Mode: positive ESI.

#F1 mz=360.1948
70.0651 ... 19.4 <C4H8N+>
72.0807 ... 44.4 <C4H10N+>
84.0807 ... 100.0 <C5H10N+>
85.0838 ... 10.5
86.0963 ... 40.5 <C5H12N+>
120.0806 ... 52.1 <C8H10N+>
129.1021 ... 64.0 <C6H13N2O+>
177.1021 ... 18.3 <C10H13N2O+ (loss of C6H17NO3S)>
185.1646 ... 17.6 <C10H21N2O+ (loss of C6H9NO3S)>
213.1593 ... 14.6 <C11H21N2O2+ (loss of C5H9NO2S)>
Tentative composition C16H30N3O4S+. Observed at 178 s.

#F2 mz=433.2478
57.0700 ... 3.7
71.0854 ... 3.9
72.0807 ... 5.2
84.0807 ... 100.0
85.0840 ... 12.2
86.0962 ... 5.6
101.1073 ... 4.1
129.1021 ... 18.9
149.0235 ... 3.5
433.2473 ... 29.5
Small ions: 129.1021 C6H13N2O+, 86.0962 C5H12N+, 84.0807 C5H10N+, 72.0807 C4H10N+. Commonly read as 84.0807 (lysine or pipecolate immonium), though other structures fit. Ranked ion formulas (unconfirmed): C27H33N2O3+ (77% of fragment height); C19H37N4O5S+ (85% of fragment height). Observed at 69 s.

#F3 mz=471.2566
70.0651 ... 100.0 <C4H8N+>
72.0807 ... 16.1 <C4H10N+>
84.0443 ... 30.9 <C4H6NO+>
84.0807 ... 12.5 <C5H10N+>
101.0709 ... 65.3 <C4H9N2O+>
127.0864 ... 43.7 <C6H11N2O+>
155.0811 ... 28.8 <C7H11N2O2+>
283.1406 ... 16.6 <C12H19N4O4+ (loss of C8H16N2O3)>
354.1768 ... 20.8 <C15H24N5O5+ (loss of C5H11NO2)>
471.2525 ... 16.5 <precursor>
Ion C20H35N6O7+, likely [M+H]+ of C20H34N6O7; structure open. Class: Polypeptides. Observed at 174 s.
Possible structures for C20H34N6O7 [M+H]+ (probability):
- CC(NC(=O)C(CCC(N)=O)NC(=O)C1CCCN1C(=O)CN)C(=O)NC(C(=O)O)C(C)C (in silico): 0.12
- not listed: 0.88

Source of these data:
Species: Mus musculus
Acquired on: Q Exactive
Preparation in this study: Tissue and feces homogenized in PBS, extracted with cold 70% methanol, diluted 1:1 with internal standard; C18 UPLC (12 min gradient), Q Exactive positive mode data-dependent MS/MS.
Genotype: wild type
Material: feces
Extract: 70% methanol
Data set: BAAT knockout mouse metabolome
Accession: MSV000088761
